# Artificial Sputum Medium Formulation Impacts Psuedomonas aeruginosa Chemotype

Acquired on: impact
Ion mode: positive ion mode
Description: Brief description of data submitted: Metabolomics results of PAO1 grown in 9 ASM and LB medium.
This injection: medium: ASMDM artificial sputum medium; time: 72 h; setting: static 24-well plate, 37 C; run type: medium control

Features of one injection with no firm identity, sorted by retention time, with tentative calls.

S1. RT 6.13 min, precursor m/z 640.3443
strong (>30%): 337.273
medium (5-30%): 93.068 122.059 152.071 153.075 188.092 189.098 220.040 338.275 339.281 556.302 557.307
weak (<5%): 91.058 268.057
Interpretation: [M+H]+ of C29H54NO12P; a weak lead is CCCCCC=CCC=CCCCCCCCC(=O)OCC(O)COP(=O)(O)OCCNCC1(O)OCC(O)C(O)C1O or something close to it.
Candidates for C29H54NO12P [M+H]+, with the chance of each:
CCCCCC=CCC=CCCCCCCCC(=O)OCC(O)COP(=O)(O)OCCNCC1(O)OCC(O)C(O)C1O: 0.44
CCCCCC=CCC=CCCCCCCCC(=O)OC(CO)COP(=O)(O)OCCNCC1(O)OCC(O)C(O)C1O: 0.27
Hexosyl LPE 18:2, CCCCCC=CCC=CCCCCCCCC(=O)OC(CO)COP(=O)(O)OCCNC1OC(CO)C(O)C(O)C1O: 0.06
other: 0.23
Annotated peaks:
122.059 C7H8NO+
152.071 C8H10NO2+
153.075 C5H13O5+
188.092 C8H14NO4+
268.057 C8H15NO7P+
337.273 C21H37O3+
556.302 C28H47NO8P+ (loss of CH8O4)

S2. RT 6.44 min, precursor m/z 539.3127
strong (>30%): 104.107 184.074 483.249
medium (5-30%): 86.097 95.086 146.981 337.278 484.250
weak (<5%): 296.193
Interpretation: Losses from the precursor: C4H8 to 483.249. No confident formula. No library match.

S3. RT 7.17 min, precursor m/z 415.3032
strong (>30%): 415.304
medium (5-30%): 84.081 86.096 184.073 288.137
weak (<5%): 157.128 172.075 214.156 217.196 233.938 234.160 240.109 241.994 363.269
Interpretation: No confident formula. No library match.

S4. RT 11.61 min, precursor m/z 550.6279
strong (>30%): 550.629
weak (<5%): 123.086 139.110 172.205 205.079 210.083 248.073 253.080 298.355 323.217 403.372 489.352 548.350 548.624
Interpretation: Best ion formula, uncertain: C38H80N+.

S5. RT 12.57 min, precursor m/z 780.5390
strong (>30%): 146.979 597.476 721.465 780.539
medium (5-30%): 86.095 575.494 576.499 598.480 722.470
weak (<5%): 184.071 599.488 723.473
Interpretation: Losses from the precursor: C3H9N to 721.465. No confident formula. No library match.
